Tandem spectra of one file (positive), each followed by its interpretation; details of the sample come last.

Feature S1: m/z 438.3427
89.0598 <10%> [C4H9O2+], 103.0392 <7%> [C4H7O3+], 103.0753 <4%>, 107.0856 <56%> [C8H11+], 109.1012 <5%> [C8H13+], 133.0861 <9%> [C6H13O3+],
149.0230 <5%>, 151.1119 <52%> [C10H15O+], 169.1225 <4%>, 197.0810 <33%> [C10H13O4+], 227.2008 <100%> [C14H27O2+], 227.2233 <5%>,
239.1489 <5%> [C10H23O6+], 253.1434 <5%>, 313.7157 <7%>, 313.7480 <4%>, 347.1868 <5%>, 357.1475 <12%>
Interpretation: Tentatively CCCCCCCCCCCC(=O)OCCOCCOCCOCCOCCO or a related isomer (C22H44O7, [M+NH4]+). A better scan would help confirm this. Estimated probability 0.50. tR 631 s.
Possible structures for C22H44O7 [M+NH4]+ (probability): CCCCCCCCCCCC(=O)OCCOCCOCCOCCOCCO (0.35); none of these (0.65)

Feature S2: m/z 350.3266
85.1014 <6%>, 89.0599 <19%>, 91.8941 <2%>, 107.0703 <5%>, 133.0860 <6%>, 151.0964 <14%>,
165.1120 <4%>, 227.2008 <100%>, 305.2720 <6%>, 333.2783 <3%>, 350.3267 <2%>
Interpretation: Ion formula C19H44NO4+; adduct and structure open. A better scan would help confirm this. Much of the strong signal is not assigned to this ion. tR 632 s.

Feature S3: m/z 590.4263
85.1013 <17%> [C6H13+], 87.0440 <17%> [C4H7O2+], 89.0599 <100%>, 93.0703 <7%> [C7H9+], 121.0649 <29%> [C8H9O+], 133.0860 <67%>,
135.0810 <6%> [C9H11O+], 147.0803 <17%> [C10H11O+], 149.0963 <9%> [C10H13O+], 163.1118 <7%> [C11H15O+], 165.0909 <20%> [C10H13O2+], 177.1122 <14%>,
209.1172 <10%> [C12H17O3+], 221.1367 <6%>, 247.2063 <22%> [C17H27O+], 291.2323 <36%> [C19H31O2+], 335.2586 <6%>, 573.3977 <19%>
Interpretation: Tentatively CCCCCCCCCc1ccc(OCCOCCOCCOCCOCCOCCOCCOCCO)cc1 or a related isomer (C31H56O9, [M+NH4]+). Likely class: Phenol ethers. Estimated probability 0.52. tR 633 s.
Possible structures for C31H56O9 [M+NH4]+ (probability): CCCCCCCCCc1ccc(OCCOCCOCCOCCOCCOCCOCCOCCO)cc1 (0.30); CCCCCCC(C)(C)c1ccc(OCCOCCOCCOCCOCCOCCOCCOCCO)cc1 (0.20); none of these (0.50)

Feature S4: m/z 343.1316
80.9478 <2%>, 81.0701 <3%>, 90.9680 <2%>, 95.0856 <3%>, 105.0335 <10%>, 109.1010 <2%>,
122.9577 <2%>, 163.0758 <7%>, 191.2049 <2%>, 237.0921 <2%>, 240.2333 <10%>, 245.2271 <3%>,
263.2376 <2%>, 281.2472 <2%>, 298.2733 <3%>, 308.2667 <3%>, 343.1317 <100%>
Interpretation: By mass alone: 109.1010 C8H13+, 95.0856 C7H11+, 81.0701 C6H9+. Formula: undetermined. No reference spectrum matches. tR 636 s.

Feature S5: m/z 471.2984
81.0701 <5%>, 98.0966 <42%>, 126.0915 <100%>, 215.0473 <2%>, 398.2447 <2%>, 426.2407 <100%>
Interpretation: Mass differences fit C2H7N to 426.2407. Candidate ion formulas, none certain: C23H40FN4O5+ (92% of fragment height); C24H44N2O5P+ (92% of fragment height). Top candidate: [M+H]+ of C23H39FN4O5. Assuming C23H40FN4O5+: assigned ions: 426.2407 C21H33FN3O5+, 126.0915 C7H12NO+, 98.0966 C6H12N+, 81.0701 C6H9+. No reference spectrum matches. tR 637 s.

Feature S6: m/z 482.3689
85.1014 <21%> [C6H13+], 87.0442 <26%> [C4H7O2+], 89.0599 <100%> [C4H9O2+], 103.0391 <97%> [C4H7O3+], 131.0705 <16%> [C6H11O3+], 133.0862 <63%> [C6H13O3+],
147.0653 <18%> [C6H11O4+], 149.0238 <8%> [C8H5O3+], 163.0968 <8%> [C7H15O4+], 175.0966 <10%> [C8H15O4+], 177.1124 <26%> [C8H17O4+], 191.0914 <13%> [C8H15O5+],
251.1494 <10%> [C11H23O6+], 269.1602 <7%> [C11H25O7+], 279.1436 <9%>, 283.1758 <19%> [C12H27O7+], 297.1546 <46%> [C12H25O8+], 465.3810 <26%>
Interpretation: Ion C24H52NO8+, likely [M+NH4]+ of C24H48O8; structure open. Estimated probability 0.79. tR 639 s.
Possible structures for C24H48O8 [M+NH4]+ (probability): 3,6,9,12,15,18-Hexaoxatriacontanoic acid, CCCCCCCCCCCCOCCOCCOCCOCCOCCOCC(=O)O (0.24); none of these (0.76)

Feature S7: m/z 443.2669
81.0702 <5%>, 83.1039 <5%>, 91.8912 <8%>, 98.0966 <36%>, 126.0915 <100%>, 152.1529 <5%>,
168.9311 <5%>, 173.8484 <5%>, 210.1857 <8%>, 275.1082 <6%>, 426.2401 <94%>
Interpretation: Mass differences fit NH3 to 426.2401. Candidate ion formulas, none certain: C27H36N2NaO2+ (68% of fragment height); C23H40ClN2O4+ (68% of fragment height). Top candidate: [M+Na]+ of C27H36N2O2. Assuming C27H36N2NaO2+: assigned ions: 426.2401 C27H33NNaO2+, 210.1857 C13H24NO+, 126.0915 C7H12NO+, 98.0966 C6H12N+, 81.0702 C6H9+. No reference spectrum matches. tR 640 s.

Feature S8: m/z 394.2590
77.0600 <11%> [C3H9O2+], 85.0650 <6%> [C5H9O+], 85.1014 <19%> [C6H13+], 87.0443 <66%> [C4H7O2+], 89.0599 <48%>, 103.0391 <59%> [C4H7O3+],
103.0755 <16%> [C5H11O2+], 107.0705 <8%> [C4H11O3+], 113.0961 <23%> [C7H13O+], 133.0860 <20%>, 149.0239 <13%> [C8H5O3+], 163.0967 <100%> [C7H15O4+],
177.1129 <5%>, 191.0915 <53%> [C8H15O5+], 195.1228 <44%> [C8H19O5+], 209.1022 <76%>, 281.2116 <3%>, 377.3268 <43%>
Interpretation: Best ion formula, uncertain: C22H36NO5+. Estimated probability 0.81. tR 640 s.

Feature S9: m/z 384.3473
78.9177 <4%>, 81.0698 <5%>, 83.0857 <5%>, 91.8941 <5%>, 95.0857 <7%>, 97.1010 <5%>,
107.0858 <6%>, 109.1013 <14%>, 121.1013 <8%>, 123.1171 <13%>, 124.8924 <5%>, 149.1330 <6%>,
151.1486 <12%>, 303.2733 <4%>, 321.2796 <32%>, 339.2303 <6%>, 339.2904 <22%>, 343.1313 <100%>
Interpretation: Best ion formula, uncertain: C23H46NO3+. Much of the strong signal is not assigned to this ion. tR 640 s.

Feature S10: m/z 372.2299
81.0697 <2%>, 85.1013 <4%> [C6H13+], 109.1013 <3%>, 127.1118 <3%>, 175.0154 <42%> [C6H8O4P+], 229.0624 <29%> [C10H14O4P+],
301.1561 <3%>, 313.7170 <4%>, 313.7477 <3%>, 355.2035 <100%> [C19H32O4P+ (NH3 lost)]
Interpretation: Best ion formula, uncertain: C19H35NO4P+. Another ion of the same compound would help confirm this. Estimated probability 0.74. tR 640 s.

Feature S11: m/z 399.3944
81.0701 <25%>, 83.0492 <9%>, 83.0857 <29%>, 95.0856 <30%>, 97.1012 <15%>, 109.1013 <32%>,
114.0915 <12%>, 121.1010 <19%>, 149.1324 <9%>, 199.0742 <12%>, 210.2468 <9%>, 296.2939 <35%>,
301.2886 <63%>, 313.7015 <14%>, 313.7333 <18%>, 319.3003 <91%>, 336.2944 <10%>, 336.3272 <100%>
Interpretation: By mass alone: 149.1324 C11H17+, 121.1010 C9H13+, 114.0915 C6H12NO+, 109.1013 C8H13+, 97.1012 C7H13+, 95.0856 C7H11+, 83.0857 C6H11+, 83.0492 C5H7O+, 81.0701 C6H9+. Candidate ion formulas, none certain: C24H51N2O2+ (55% of fragment height). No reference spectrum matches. tR 645 s.

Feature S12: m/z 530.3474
81.0699 <3%>, 85.0649 <6%> [C5H9O+], 91.0543 <5%> [C7H7+], 107.0857 <3%>, 109.0647 <4%>, 111.0805 <6%> [C7H11O+],
123.0803 <3%>, 127.0755 <4%>, 133.1013 <100%> [C10H13+], 147.0807 <5%> [C10H11O+], 149.0963 <20%> [C10H13O+], 153.0910 <8%> [C9H13O2+],
171.1019 <17%> [C9H15O3+], 189.1123 <19%> [C9H17O4+], 313.7252 <3%>, 313.7565 <3%>, 337.2022 <3%>, 485.2898 <5%> [C29H41O6+ (C2H7N lost)]
Interpretation: Ion C31H48NO6+, likely [M+NH4]+ of C31H44O6; structure open. Likely class: Benzene and substituted derivatives. Estimated probability 0.89. tR 646 s.

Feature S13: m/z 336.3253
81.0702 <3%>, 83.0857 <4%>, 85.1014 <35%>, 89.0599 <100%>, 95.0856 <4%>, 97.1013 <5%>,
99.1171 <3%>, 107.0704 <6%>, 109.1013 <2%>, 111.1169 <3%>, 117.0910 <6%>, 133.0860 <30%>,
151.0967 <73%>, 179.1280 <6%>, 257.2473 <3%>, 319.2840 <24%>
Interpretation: Best ion formula, uncertain: C22H42NO+. May be an in-source fragment. Much of the strong signal is not assigned to this ion. tR 648 s.

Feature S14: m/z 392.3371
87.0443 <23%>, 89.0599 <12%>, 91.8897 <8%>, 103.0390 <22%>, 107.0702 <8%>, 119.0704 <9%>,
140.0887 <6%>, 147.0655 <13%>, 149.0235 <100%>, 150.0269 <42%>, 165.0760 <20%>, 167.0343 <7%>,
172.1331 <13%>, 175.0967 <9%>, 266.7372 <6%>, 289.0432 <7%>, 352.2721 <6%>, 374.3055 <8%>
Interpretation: By mass alone: 172.1331 C9H18NO2+, 165.0760 C6H13O5+, 147.0655 C6H11O4+, 119.0704 C5H11O3+, 107.0702 C4H11O3+, 103.0390 C4H7O3+, 89.0599 C4H9O2+, 87.0443 C4H7O2+. Formula: undetermined. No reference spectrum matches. tR 651 s.

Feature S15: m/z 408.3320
77.0600 <10%> [C3H9O2+], 85.1013 <4%>, 87.0442 <67%> [C4H7O2+], 89.0598 <24%>, 99.0807 <4%> [C6H11O+], 103.0390 <52%> [C4H7O3+],
103.0754 <15%> [C5H11O2+], 107.0704 <4%> [C4H11O3+], 131.0705 <4%> [C6H11O3+], 133.0863 <7%>, 149.0233 <11%>, 150.0267 <5%>,
163.0966 <100%> [C7H15O4+], 191.0918 <35%> [C8H15O5+], 195.1225 <5%> [C8H19O5+], 209.1022 <71%> [C8H17O6+], 251.0467 <28%>, 251.0709 <4%>
Interpretation: Ion C21H46NO6+, likely [M+NH4]+ of C21H42O6; structure open. Estimated probability 0.90. tR 651 s.
Possible structures for C21H42O6 [M+NH4]+ (probability): 2-[2-[2-(2-tridecoxyethoxy)ethoxy]ethoxy]acetic acid, CCCCCCCCCCCCCOCCOCCOCCOCC(=O)O (0.30); none of these (0.70)

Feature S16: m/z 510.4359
89.0598 <25%>, 133.0860 <23%>, 177.1123 <8%>, 255.2321 <100%> [C16H31O2+], 283.1753 <44%> [C12H27O7+], 510.4371 <12%> [C27H60NO7+ (precursor)]
Interpretation: Tentatively CCCCCCCCCCCCCCCOCCOCCOCCOCCOCCOCCO or a related isomer (C27H56O7, [M+NH4]+). Estimated probability 0.52. tR 655 s.
Possible structures for C27H56O7 [M+NH4]+ (probability): CCCCCCCCCCCCCCCOCCOCCOCCOCCOCCOCCO (0.52); none of these (0.48)

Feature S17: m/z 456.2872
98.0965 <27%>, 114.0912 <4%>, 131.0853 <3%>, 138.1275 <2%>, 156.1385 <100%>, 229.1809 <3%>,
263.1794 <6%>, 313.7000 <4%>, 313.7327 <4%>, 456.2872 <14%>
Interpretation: By mass alone: 156.1385 C9H18NO+, 98.0965 C6H12N+. Candidate ion formulas, none certain: C24H43NO5P+ (74% of fragment height). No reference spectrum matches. tR 663 s.

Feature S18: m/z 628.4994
87.0441 <6%> [C4H7O2+], 89.0598 <100%> [C4H9O2+], 131.0704 <3%>, 133.0860 <72%> [C6H13O3+], 147.8664 <2%>, 177.1122 <23%> [C8H17O4+],
197.8350 <2%>, 221.1391 <3%>, 288.7720 <2%>, 313.7088 <4%>, 313.7418 <4%>, 350.9783 <2%>,
371.2274 <3%>, 415.2537 <29%> [C18H39O10+], 628.5054 <4%> [C32H70NO10+ (precursor)]
Interpretation: Tentatively CCCCCCCCCCCCCCOCCOCCOCCOCCOCCOCCOCCOCCOCCO or a related isomer (C32H66O10, [M+NH4]+). Estimated probability 0.65. tR 665 s.
Possible structures for C32H66O10 [M+NH4]+ (probability): CCCCCCCCCCCCCCOCCOCCOCCOCCOCCOCCOCCOCCOCCO (0.65); none of these (0.35)

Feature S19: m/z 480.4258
85.1012 <3%>, 87.0442 <5%> [C4H7O2+], 89.0598 <54%>, 91.8901 <4%>, 129.1510 <3%>, 133.0860 <42%>,
148.8230 <3%>, 151.0965 <5%> [C6H15O4+], 177.1125 <6%>, 239.1492 <100%> [C10H23O6+], 480.4255 <8%> [C26H58NO6+ (precursor)]
Interpretation: Tentatively 2-[2-[2-[2-(2-hexadecoxyethoxy)ethoxy]ethoxy]ethoxy]ethanol, CCCCCCCCCCCCCCCCOCCOCCOCCOCCOCCO or a related isomer (C26H54O6, [M+NH4]+). Estimated probability 0.55. tR 668 s.
Possible structures for C26H54O6 [M+NH4]+ (probability): 2-[2-[2-[2-(2-hexadecoxyethoxy)ethoxy]ethoxy]ethoxy]ethanol, CCCCCCCCCCCCCCCCOCCOCCOCCOCCOCCO (0.55); CCCCCCCCCCCCCCC(C)OCCOCCOCCOCCOCCO (in silico) (0.04); none of these (0.41)

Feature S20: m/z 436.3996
89.0599 <40%>, 107.0703 <4%>, 133.0861 <23%>, 149.0235 <3%>, 151.0969 <5%> [C6H15O4+], 177.1125 <6%>,
195.1228 <100%> [C8H19O5+], 313.7372 <2%>, 313.7684 <2%>, 436.4010 <4%> [C24H54NO5+ (precursor)]
Interpretation: Tentatively 2-[2-[2-(2-hexadecoxyethoxy)ethoxy]ethoxy]ethanol, CCCCCCCCCCCCCCCCOCCOCCOCCOCCO or a related isomer (C24H50O5, [M+NH4]+). Estimated probability 0.52. tR 668 s.
Possible structures for C24H50O5 [M+NH4]+ (probability): 2-[2-[2-(2-hexadecoxyethoxy)ethoxy]ethoxy]ethanol, CCCCCCCCCCCCCCCCOCCOCCOCCOCCO (0.52); none of these (0.48)

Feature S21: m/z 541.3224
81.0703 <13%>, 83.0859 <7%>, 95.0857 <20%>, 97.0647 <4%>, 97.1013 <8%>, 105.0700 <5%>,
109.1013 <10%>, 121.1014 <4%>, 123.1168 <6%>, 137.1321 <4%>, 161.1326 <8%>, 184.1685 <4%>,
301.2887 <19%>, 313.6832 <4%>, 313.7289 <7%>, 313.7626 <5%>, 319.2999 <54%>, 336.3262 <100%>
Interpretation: By mass alone: 161.1326 C12H17+, 123.1168 C9H15+, 109.1013 C8H13+, 97.1013 C7H13+, 95.0857 C7H11+, 83.0859 C6H11+, 81.0703 C6H9+. Formula: undetermined. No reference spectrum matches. tR 716 s.

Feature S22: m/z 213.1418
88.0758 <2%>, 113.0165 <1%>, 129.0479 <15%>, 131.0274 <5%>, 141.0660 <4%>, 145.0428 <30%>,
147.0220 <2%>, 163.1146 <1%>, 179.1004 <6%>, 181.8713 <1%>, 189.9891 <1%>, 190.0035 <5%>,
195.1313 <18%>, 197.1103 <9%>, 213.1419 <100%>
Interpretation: Mass differences fit H2O to 195.1313. Formula: undetermined. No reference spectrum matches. tR 742 s.

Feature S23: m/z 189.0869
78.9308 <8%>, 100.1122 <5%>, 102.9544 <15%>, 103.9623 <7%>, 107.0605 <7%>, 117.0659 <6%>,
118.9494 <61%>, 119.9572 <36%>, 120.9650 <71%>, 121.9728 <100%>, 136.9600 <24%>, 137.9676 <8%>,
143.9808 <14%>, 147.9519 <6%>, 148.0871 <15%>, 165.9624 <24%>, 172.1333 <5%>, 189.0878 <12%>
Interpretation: By mass alone: 117.0659 C4H9N2O2+. Formula: undetermined. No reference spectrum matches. tR 780 s.

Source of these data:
Source given for the study: Ocean Environmental Samples
Instrument: Q Exactive
Study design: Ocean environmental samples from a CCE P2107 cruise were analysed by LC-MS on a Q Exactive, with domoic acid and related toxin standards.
Setting: ocean, CCE P2107 cruise
Method: Q Exactive
Data set: 220420 CCEP2107JA EnvMetabOrbi
